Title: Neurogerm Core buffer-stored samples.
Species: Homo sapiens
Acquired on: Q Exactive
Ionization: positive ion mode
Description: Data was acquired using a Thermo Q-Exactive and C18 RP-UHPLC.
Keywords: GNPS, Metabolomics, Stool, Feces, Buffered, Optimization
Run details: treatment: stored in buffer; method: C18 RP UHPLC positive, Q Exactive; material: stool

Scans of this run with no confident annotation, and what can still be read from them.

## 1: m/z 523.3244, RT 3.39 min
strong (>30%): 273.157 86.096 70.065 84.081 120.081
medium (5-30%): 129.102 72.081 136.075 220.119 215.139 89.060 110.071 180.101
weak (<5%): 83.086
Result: Fragments with one fitting formula: 136.075 C8H10NO+, 129.102 C6H13N2O+, 120.081 C8H10N+, 110.071 C5H8N3+, 89.060 C4H9O2+, 86.096 C5H12N+, 84.081 C5H10N+, 72.081 C4H10N+, 70.065 C4H8N+.

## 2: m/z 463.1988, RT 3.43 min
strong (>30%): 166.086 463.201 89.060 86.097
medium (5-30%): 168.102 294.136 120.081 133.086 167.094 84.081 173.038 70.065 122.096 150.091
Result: Fragments with one fitting formula: 150.091 C9H12NO+, 133.086 C6H13O3+, 122.096 C8H12N+, 120.081 C8H10N+, 89.060 C4H9O2+, 86.097 C5H12N+, 84.081 C5H10N+, 70.065 C4H8N+.

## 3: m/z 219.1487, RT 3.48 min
strong (>30%): 148.112 [C10H14N+ (loss of C3H5NO)]
medium (5-30%): 172.953
Result: Likely formula C13H18N2O ([M+H]+, ion C13H19N2O+). Confidence 0.76.

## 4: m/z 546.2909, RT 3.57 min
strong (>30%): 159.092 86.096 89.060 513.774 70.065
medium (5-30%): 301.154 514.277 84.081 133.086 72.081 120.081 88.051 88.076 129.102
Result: Fragments with one fitting formula: 159.092 C10H11N2+, 133.086 C6H13O3+, 129.102 C6H13N2O+, 120.081 C8H10N+, 89.060 C4H9O2+, 88.076 C4H10NO+, 86.096 C5H12N+, 84.081 C5H10N+, 72.081 C4H10N+, 70.065 C4H8N+.

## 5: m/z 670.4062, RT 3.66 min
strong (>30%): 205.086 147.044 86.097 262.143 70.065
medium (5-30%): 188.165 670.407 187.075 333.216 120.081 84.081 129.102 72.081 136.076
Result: Candidate ion formulas, none certain: C35H61NO9P+ (score 0.44, explains 96%); C37H56N3O8+ (score 0.10, explains 100%). Fragments with one fitting formula: 136.076 C8H10NO+, 120.081 C8H10N+, 86.097 C5H12N+, 84.081 C5H10N+, 72.081 C4H10N+, 70.065 C4H8N+.

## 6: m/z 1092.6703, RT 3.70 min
strong (>30%): 89.060 [C4H9O2+ (piece *CCOCCO)] 133.086 [C6H13O3+ (piece *CCOCCOCCO)] 87.044 [C4H7O2+]
medium (5-30%): 177.112 [C8H17O4+ (piece *CCOCCOCCOCCO)] 131.070 [C6H11O3+]
Result: Likely OCCOCCOCCOCCOCCOCCOCCOCCOCCOCCOCCOCCOCCOCCOCCOCCOCCOCCOCCOCCOCCOCCOCCOCCO (C48H98O25, [M+NH4]+). Confidence 0.71.
Candidates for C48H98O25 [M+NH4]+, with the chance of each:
OCCOCCOCCOCCOCCOCCOCCOCCOCCOCCOCCOCCOCCOCCOCCOCCOCCOCCOCCOCCOCCOCCOCCOCCO (0.71)
something else (0.29)

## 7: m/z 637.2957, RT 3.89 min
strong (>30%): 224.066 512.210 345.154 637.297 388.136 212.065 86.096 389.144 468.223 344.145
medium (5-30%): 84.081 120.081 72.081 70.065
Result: Fragments with one fitting formula: 120.081 C8H10N+, 86.096 C5H12N+, 84.081 C5H10N+, 72.081 C4H10N+, 70.065 C4H8N+.

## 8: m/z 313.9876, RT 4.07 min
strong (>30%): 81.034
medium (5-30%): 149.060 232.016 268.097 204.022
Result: Candidate ion formulas, none certain: C12H9ClNO5S+ (score 0.21, explains 76%). Fragments with one fitting formula: 81.034 C5H5O+.

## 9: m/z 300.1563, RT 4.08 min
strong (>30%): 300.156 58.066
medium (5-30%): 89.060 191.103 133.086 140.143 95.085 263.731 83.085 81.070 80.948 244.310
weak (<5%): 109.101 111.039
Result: Candidate ion formulas, none certain: C11H27NO6P+ (score 0.09, explains 70%). Fragments with one fitting formula: 140.143 C9H18N+, 133.086 C6H13O3+, 109.101 C8H13+, 95.085 C7H11+, 89.060 C4H9O2+, 83.085 C6H11+, 81.070 C6H9+, 58.066 C3H8N+.

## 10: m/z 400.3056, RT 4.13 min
strong (>30%): 219.138 [C14H19O2+] 237.148 319.227 [C20H31O3+ (loss of C2H11NO2)] 137.071
medium (5-30%): 271.154 [C14H23O5+] 99.055 123.080 [C8H11O+] 301.215 [C20H29O2+ (loss of C2H13NO3)] 129.054 [C6H9O3+] 71.086 [C5H11+] 159.116 [C12H15+] 107.085 [C8H11+] 57.070 [C4H9+] 121.065 [C8H9O+]
Result: Likely formula C22H38O5 ([M+NH4]+, ion C22H42NO5+). Confidence 0.75.
Candidates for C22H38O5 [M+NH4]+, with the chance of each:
misoprostol, CCCCC(C)(O)CC=CC1C(O)CC(=O)C1CCCCCCC(=O)OC (0.18)
16,16-dimethyl Prostaglandin E1, CCCCC(C)(C)C(O)C=CC1C(O)CC(=O)C1CCCCCCC(=O)O (0.04)
something else (0.78)

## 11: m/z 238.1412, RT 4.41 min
strong (>30%): 238.141 [C11H21NNaO3+ precursor] 89.060
medium (5-30%): 210.076 149.059 163.075 133.085 69.070 [C5H9+] 135.117 [C10H15+] 59.050 [C3H7O+] 61.941 64.042
Result: Likely formula C11H21NO3 ([M+Na]+, ion C11H21NNaO3+). A better scan would help confirm this. Confidence 0.70.
Candidates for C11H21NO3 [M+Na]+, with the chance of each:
Ethyl 3-(N-butylacetamido)propionate, CCCCN(CCC(=O)OCC)C(C)=O (0.15)
Hexaminolevulinate, CCCCCCOC(=O)CCC(=O)CN (0.03)
something else (0.82)

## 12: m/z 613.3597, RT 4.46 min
strong (>30%): 180.102 [C10H14NO2+]
medium (5-30%): 430.270 [C24H36N3O4+] 305.186 [C17H25N2O3+]
Result: Best ion formula, uncertain: C33H49N4O7+. Confidence 0.70.

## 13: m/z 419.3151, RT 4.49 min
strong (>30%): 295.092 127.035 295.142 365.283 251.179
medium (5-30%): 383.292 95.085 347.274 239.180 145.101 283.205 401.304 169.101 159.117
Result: Best ion formula, uncertain: C26H43O4+. Much of the strong signal is not assigned to this ion.

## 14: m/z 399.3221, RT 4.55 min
strong (>30%): 70.066 [C4H8N+] 71.086 [C5H11+] 363.301 [C22H39N2O2+ (loss of 2 H2O)] 57.070 [C4H9+] 101.060 [C5H9O2+] 381.313 129.054 [C6H9O3+] 85.101 [C6H13+] 111.044 [C6H7O2+] 147.065 [C6H11O4+]
medium (5-30%): 95.085 [C7H11+] 199.073 109.101 [C8H13+] 271.153
Result: Best ion formula, uncertain: C22H43N2O4+. Confidence 0.59.
Candidates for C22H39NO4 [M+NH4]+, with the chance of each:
(2,5-dioxopyrrolidin-1-yl) octadecanoate, CCCCCCCCCCCCCCCCCC(=O)ON1C(=O)CCC1=O (0.14)
something else (0.86)

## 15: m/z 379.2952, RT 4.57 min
strong (>30%): 361.285 [C22H37N2O2+ (loss of H2O)] 344.258 [C22H34NO2+ (loss of H2O + NH3)] 72.083
medium (5-30%): 379.295 [C22H39N2O3+ precursor] 362.289 245.190 [C17H25O+] 290.211 [C18H28NO2+ (loss of C4H11NO)] 273.184 72.078 147.080 [C10H11O+] 175.076 [C11H11O2+] 81.072 163.075 [C10H11O2+] 67.056
Result: Likely formula C22H38N2O3 ([M+H]+, ion C22H39N2O3+). Confidence 0.86.

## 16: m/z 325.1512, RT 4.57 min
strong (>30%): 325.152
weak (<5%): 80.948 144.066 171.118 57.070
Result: The ion is C17H22N2NaO3+. Another ion of the same compound would help confirm this.

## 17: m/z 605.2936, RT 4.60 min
strong (>30%): 301.154 [C17H21N2O3+] 89.060
medium (5-30%): 133.086 73.029 [C3H5O2+] 177.112 102.068 87.044 [C4H7O2+] 80.055 124.081 302.157 221.139
Result: Best ion formula, uncertain: C33H41N4O7+. A better scan would help confirm this. Confidence 0.73.

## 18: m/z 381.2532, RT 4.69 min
strong (>30%): 160.112 [C11H14N+] 381.256 [C24H33N2O2+ precursor]
medium (5-30%): 335.212 [C22H27N2O+ (loss of C2H6O)] 80.948
Result: Likely formula C24H32N2O2 ([M+H]+, ion C24H33N2O2+). Confidence 0.78.
Candidates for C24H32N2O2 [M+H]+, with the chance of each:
Eprazinone, CCOC(CN1CCN(CC(C)C(=O)c2ccccc2)CC1)c1ccccc1 (0.41)
something else (0.59)

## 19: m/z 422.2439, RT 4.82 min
strong (>30%): 255.149 [C16H19N2O+] 130.065 [C9H8N+] 168.102 [C9H14NO2+] 297.158 385.312
medium (5-30%): 162.113 [C7H16NO3+] 386.314 95.085 [C7H11+] 129.091 [C7H13O2+] 126.091 [C7H12NO+] 81.070 [C6H9+] 296.095 159.117 [C12H15+] 296.149
Result: Best ion formula, uncertain: C25H32N3O3+. A better scan would help confirm this. Confidence 0.73.

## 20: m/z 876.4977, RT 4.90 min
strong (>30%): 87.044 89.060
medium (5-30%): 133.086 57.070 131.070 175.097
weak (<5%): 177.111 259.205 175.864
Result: Fragments with one fitting formula: 133.086 C6H13O3+, 131.070 C6H11O3+, 89.060 C4H9O2+, 87.044 C4H7O2+, 57.070 C4H9+.

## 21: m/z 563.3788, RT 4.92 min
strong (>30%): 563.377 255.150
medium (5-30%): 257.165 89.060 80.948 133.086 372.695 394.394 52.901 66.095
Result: Best ion formula, uncertain: C27H56NaO10+. Another ion of the same compound would help confirm this.

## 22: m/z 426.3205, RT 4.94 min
strong (>30%): 355.263 [C24H35O2+ (loss of H9NO3)] 373.275 [C24H37O3+ (loss of 2 H2O + NH3)]
medium (5-30%): 339.124 121.065 [C8H9O+] 89.060 123.117 [C9H15+] 165.091 [C10H13O2+] 133.086 321.112 57.070 [C4H9+] 107.086 [C8H11+] 90.977 133.101 [C10H13+] 161.132 [C12H17+]
Result: Likely formula C24H40O5 ([M+NH4]+, ion C24H44NO5+). Confidence 0.94.
Candidates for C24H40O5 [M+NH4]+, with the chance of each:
CC(CCC(=O)O)C1CCC2C3C(CCC12C)C1(C)CCC(O)CC1CC3(O)O (0.07)
1,3,12-Trihydroxycholan-24-oic acid, CC(CCC(=O)O)C1CCC2C3CCC4CC(O)CC(O)C4(C)C3CC(O)C12C (0.04)
6a,12a-Dihydroxylithocholic acid, CC(CCC(=O)O)C1CCC2C3CC(O)C4CC(O)CCC4(C)C3CC(O)C12C (0.03)
something else (0.86)

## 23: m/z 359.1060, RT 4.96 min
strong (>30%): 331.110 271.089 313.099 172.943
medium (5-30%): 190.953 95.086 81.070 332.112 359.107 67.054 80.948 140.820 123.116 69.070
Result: Candidate ion formulas, none certain: C18H19N2O4S+ (score 0.86, explains 66%). The first would be C18H18N2O4S as [M+H]+. Under C18H19N2O4S+: fragments: 331.110 C17H19N2O3S+, 313.099 C17H17N2O2S+, 271.089 C15H15N2OS+, 95.086 C7H11+, 81.070 C6H9+, 69.070 C5H9+, 67.054 C5H7+. Neutral losses: CO to 331.110.

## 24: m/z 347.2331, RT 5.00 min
strong (>30%): 347.233 [C20H31N2O3+ precursor]
medium (5-30%): 221.092 [C11H13N2O3+] 218.081 [C12H12NO3+] 80.948 149.071 [C8H9N2O+] 192.066 [C10H10NO3+] 330.207 [C20H28NO3+ (loss of NH3)] 175.086 [C10H11N2O+] 287.212 [C18H27N2O+ (loss of C2H4O2)]
weak (<5%): 130.065 [C9H8N+] 270.186 [C18H24NO+ (loss of C2H7NO2)] 136.063 [C7H8N2O+•] 146.060 [C9H8NO+] 209.091 [C10H13N2O3+]
Result: Likely formula C20H30N2O3 ([M+H]+, ion C20H31N2O3+). Confidence 0.89.

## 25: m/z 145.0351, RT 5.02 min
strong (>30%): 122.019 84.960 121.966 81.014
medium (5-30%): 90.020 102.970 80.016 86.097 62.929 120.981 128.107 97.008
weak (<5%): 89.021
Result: Not annotated.

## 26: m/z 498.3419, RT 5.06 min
strong (>30%): 427.284 [C27H39O4+ (loss of H9NO3)] 445.297 383.296 [C26H39O2+]
medium (5-30%): 226.952 90.977 158.964 446.300 159.118 [C12H15+] 95.086 [C7H11+] 145.101 [C11H13+] 81.070 [C6H9+] 428.290 319.191 227.178
Result: Likely formula C27H44O7 ([M+NH4]+, ion C27H48NO7+). A better scan would help confirm this. Confidence 0.91.
Candidates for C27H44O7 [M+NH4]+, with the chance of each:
CC(CCCC(C(=O)O)C(=O)O)C1CCC2C3C(O)CC4CC(O)CCC4(C)C3CC(O)C12C (in silico) (0.12)
something else (0.88)

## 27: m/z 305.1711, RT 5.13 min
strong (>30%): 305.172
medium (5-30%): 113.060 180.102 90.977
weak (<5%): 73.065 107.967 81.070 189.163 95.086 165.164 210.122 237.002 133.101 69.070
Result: Fragments with one fitting formula: 165.164 C12H21+, 133.101 C10H13+, 113.060 C6H9O2+, 95.086 C7H11+, 81.070 C6H9+, 73.065 C4H9O+, 69.070 C5H9+.

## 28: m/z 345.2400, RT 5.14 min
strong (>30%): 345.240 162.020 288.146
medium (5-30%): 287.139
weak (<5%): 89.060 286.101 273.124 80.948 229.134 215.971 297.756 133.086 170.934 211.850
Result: Fragments with one fitting formula: 133.086 C6H13O3+, 89.060 C4H9O2+.

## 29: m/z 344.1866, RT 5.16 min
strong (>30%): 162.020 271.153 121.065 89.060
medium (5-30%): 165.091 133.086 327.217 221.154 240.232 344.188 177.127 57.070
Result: Fragments with one fitting formula: 133.086 C6H13O3+, 121.065 C8H9O+, 89.060 C4H9O2+, 57.070 C4H9+.
